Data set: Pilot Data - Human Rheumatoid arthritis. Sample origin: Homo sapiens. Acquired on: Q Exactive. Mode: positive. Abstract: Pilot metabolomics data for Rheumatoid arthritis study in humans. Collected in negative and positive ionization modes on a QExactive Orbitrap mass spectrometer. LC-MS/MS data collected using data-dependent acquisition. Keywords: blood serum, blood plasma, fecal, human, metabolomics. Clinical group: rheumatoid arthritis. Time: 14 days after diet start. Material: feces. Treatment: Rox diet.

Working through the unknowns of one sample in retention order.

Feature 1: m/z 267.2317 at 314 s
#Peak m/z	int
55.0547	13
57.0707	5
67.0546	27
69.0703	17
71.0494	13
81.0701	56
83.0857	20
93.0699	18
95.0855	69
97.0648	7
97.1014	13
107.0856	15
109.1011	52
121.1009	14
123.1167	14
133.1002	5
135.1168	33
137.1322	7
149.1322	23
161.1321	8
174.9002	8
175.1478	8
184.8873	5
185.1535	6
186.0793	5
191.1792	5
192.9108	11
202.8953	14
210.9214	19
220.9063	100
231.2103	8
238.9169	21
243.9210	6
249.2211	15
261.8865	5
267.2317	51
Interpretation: The ion is C17H31O2+. Estimated probability 0.99.
Fragment ions: 267.2317 precursor; 249.2211 C17H29O+ (H2O lost); 231.2103 C17H27+ (2 H2O lost); 191.1792 C14H23+ (C3H8O2 lost); 185.1535 C11H21O2+ (C6H10 lost); 149.1322 C11H17+; 137.1322 C10H17+; 135.1168 C10H15+; 123.1167 C9H15+; 121.1009 C9H13+; 109.1011 C8H13+; 107.0856 C8H11+; 97.1014 C7H13+; 97.0648 C6H9O+; 95.0855 C7H11+; 93.0699 C7H9+; 83.0857 C6H11+; 81.0701 C6H9+; 71.0494 C4H7O+; 69.0703 C5H9+; 67.0546 C5H7+; 57.0707 C4H9+; 55.0547 C4H7+

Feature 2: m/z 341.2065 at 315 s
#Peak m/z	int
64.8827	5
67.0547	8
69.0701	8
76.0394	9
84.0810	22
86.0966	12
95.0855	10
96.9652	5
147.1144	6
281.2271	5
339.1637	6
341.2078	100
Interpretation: Tentative formulas, best first: C17H29N2O5+ (63% of fragment height). Low-mass fragments fit 95.0855 C7H11+, 86.0966 C5H12N+, 84.0810 C5H10N+, 76.0394 C2H6NO2+, 69.0701 C5H9+, 67.0547 C5H7+. Commonly read as 86.0966 (leucine or isoleucine immonium), 84.0810 (lysine or pipecolate immonium), though other structures fit.

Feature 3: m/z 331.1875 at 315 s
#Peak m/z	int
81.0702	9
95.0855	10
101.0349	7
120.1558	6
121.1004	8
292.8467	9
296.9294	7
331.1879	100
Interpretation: C18H28NaO4+; most likely C18H28O4 as [M+Na]+. No structure assigned.
